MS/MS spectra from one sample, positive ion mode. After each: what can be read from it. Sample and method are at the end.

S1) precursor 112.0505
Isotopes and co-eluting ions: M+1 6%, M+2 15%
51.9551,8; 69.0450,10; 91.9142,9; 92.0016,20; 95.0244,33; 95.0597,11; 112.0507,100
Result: Tentatively Cytosine, N=c1ccnc(O)[nH]1 (C4H5N3O, [M+H]+). tR 9.0 min. Energy setting: 53.

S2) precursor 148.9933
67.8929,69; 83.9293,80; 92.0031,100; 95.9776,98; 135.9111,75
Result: Likely inorganic or metal-containing ion. Estimated probability 0.65. tR 8.8 min. Energy setting: 53.

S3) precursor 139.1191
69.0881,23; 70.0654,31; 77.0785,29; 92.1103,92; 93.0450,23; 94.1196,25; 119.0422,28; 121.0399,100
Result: No annotation. The spectrum may be mixed. tR 8.8 min. Energy setting: 53.

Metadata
Instrument: Thermo Q Exactive Orbitrap
Run type: blank
Title: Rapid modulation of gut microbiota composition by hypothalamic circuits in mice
